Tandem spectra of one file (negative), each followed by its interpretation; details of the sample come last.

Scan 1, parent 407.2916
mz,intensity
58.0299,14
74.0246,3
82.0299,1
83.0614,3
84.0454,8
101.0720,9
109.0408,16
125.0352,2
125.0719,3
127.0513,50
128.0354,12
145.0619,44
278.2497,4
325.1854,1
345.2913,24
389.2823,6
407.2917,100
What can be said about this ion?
Likely formula C23H40N2O4 ([M-H]-, ion C23H39N2O4-). Likely class: Carboxylic acids and derivatives. CE 27.5.
Peak formulas, by exact mass: m/z 58.0299 C2H4NO- | m/z 74.0246 C2H4NO2- | m/z 83.0614 C4H7N2- | m/z 84.0454 C4H6NO- | m/z 101.0720 C4H9N2O- | m/z 109.0408 C5H5N2O- | m/z 125.0719 C6H9N2O- | m/z 127.0513 C5H7N2O2- | m/z 128.0354 C5H6NO3- | m/z 145.0619 C5H9N2O3- | m/z 345.2913 C22H37N2O- | m/z 407.2917 precursor

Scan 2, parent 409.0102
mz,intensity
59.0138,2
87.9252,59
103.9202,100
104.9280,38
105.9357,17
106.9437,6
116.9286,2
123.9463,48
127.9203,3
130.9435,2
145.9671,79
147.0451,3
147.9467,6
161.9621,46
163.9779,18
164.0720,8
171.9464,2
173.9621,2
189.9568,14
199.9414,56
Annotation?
Reads as inorganic or metal-containing ion. CE 27.5.

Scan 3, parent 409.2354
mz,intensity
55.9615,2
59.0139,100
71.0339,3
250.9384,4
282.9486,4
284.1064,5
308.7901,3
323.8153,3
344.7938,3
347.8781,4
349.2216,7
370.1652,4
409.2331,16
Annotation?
By mass alone: 59.0139 C2H3O2-. Candidate ion formulas, none certain: C19H38O7P- (score 0.41, explains 41%). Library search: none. CE 27.5.

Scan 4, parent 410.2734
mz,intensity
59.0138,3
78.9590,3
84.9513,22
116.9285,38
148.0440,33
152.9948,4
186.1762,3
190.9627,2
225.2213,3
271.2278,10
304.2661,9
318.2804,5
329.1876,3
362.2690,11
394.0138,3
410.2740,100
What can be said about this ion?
Best ion formula, uncertain: C23H40NO3S-. CE 27.5.

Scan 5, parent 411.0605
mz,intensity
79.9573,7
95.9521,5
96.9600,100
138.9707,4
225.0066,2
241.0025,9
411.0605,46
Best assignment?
Likely formula C14H20O12S ([M-H]-, ion C14H19O12S-). CE 27.5.
Peak formulas, by exact mass: m/z 96.9600 HO4S- | m/z 138.9707 C2H3O5S- | m/z 241.0025 C6H9O8S- | m/z 411.0605 precursor

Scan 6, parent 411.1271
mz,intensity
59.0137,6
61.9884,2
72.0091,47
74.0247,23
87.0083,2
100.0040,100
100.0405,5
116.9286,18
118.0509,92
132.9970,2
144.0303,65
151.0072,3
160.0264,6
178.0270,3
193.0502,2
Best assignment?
[M-H]- of C15H20N6O8, probably N6-Threonylcarbamoyladenosine, CC(O)C(NC(=O)Nc1ncnc2c1ncn2C1OC(CO)C(O)C1O)C(=O)O. Likely class: Purine nucleosides. CE 27.5.
Chance of each structure for C15H20N6O8 [M-H]-: 85% N6-Threonylcarbamoyladenosine, CC(O)C(NC(=O)Nc1ncnc2c1ncn2C1OC(CO)C(O)C1O)C(=O)O | 15% none of these
Peak formulas, by exact mass: m/z 59.0137 C2H3O2- acetate or sugar cross-ring ion | m/z 72.0091 C2H2NO2- | m/z 74.0247 C2H4NO2- glycinate | m/z 100.0040 C3H2NO3- | m/z 100.0405 C4H6NO2- | m/z 118.0509 C4H8NO3- | m/z 144.0303 C5H6NO4-

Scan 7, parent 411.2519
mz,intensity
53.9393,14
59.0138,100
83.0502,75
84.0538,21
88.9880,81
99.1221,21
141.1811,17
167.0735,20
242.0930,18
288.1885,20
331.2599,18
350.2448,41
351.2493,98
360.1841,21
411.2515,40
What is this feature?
By mass alone: 83.0502 C5H7O-, 59.0138 C2H3O2-. No formula scored well. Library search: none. CE 27.5.

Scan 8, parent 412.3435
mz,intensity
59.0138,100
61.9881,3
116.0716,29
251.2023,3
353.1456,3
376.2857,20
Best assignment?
Candidate ion formulas, none certain: C24H46NO4- (score 0.75, explains 65%). Top candidate: [M-H]- of C24H47NO4. Under C24H46NO4-: main product ions: 116.0716 C5H10NO2-, 59.0138 C2H3O2-. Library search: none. CE 27.5.

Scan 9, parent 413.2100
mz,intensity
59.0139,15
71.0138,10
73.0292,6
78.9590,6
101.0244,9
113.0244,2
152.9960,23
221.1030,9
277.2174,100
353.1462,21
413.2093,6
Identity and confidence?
Candidate ion formulas, none certain: C21H34O6P- (score 0.83, explains 78%). Top candidate: [M-H]- of C21H35O6P. Under C21H34O6P-: peaks explained: 277.2174 C18H29O2-, 152.9960 C3H6O5P-, 101.0244 C4H5O3-, 78.9590 O3P-, 73.0292 C3H5O2-, 71.0138 C3H3O2-, 59.0139 C2H3O2-. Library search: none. CE 27.5.

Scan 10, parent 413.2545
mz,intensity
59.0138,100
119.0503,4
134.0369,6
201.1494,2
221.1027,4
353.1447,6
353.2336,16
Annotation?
Best ion formula, uncertain: C22H37O7-. CE 27.5.
Peak formulas, by exact mass: m/z 59.0138 C2H3O2- | m/z 353.2336 C20H33O5-

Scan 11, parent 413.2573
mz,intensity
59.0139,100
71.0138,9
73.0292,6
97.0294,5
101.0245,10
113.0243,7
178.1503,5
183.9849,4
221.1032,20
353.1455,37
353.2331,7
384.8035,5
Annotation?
By mass alone: 113.0243 C5H5O3-, 101.0245 C4H5O3-, 73.0292 C3H5O2-, 71.0138 C3H3O2-, 59.0139 C2H3O2-. No formula scored well. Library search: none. CE 27.5.

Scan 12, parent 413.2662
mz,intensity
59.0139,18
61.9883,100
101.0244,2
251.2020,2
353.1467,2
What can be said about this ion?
By mass alone: 59.0139 C2H3O2-. Candidate ion formulas, none certain: C21H37N2O6- (score 0.46, explains 92%). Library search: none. CE 27.5.

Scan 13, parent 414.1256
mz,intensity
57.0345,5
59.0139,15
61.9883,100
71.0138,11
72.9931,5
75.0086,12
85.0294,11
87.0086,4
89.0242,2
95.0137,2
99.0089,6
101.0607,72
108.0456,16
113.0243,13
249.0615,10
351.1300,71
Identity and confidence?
By mass alone: 113.0243 C5H5O3-, 108.0456 C6H6NO-, 101.0607 C5H9O2-, 99.0089 C4H3O3-, 85.0294 C4H5O2-, 75.0086 C2H3O3-, 71.0138 C3H3O2-, 59.0139 C2H3O2-, 57.0345 C3H5O-. Candidate ion formulas, none certain: C15H28NO8S2- (score 0.09, explains 98%). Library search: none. CE 27.5.

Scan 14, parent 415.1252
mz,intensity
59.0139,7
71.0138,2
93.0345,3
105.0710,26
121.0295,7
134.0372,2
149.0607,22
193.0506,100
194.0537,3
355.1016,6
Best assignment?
By mass alone: 105.0710 C8H9-, 59.0139 C2H3O2-. No formula scored well. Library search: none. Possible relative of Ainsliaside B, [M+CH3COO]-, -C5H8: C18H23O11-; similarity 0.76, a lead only. CE 27.5.

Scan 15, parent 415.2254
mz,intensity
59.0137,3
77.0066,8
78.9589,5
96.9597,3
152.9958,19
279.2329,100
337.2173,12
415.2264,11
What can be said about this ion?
[M-H]- of C21H37O6P; a weak lead is CPA(18:2(9Z,12Z)/0:0), CCCCCC=CCC=CCCCCCCCC(=O)OCC1COP(=O)(O)O1 or something close to it. CE 27.5.
Chance of each structure for C21H37O6P [M-H]-: 68% CPA(18:2(9Z,12Z)/0:0), CCCCCC=CCC=CCCCCCCCC(=O)OCC1COP(=O)(O)O1 | 32% none of these
Peak formulas, by exact mass: m/z 78.9589 O3P- | m/z 152.9958 C3H6O5P- | m/z 279.2329 C18H31O2- | m/z 415.2264 precursor

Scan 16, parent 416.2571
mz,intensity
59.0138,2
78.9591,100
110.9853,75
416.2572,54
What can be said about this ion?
Candidate ion formulas, none certain: C21H39NO5P- (score 0.37, explains 95%). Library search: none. CE 27.5.

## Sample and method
Source given for the study: Triticum aestivum
Mass spectrometer: Q Exactive
Title: Reference metabolome of Triticum aestivum, several tissues, redundant spectra removed
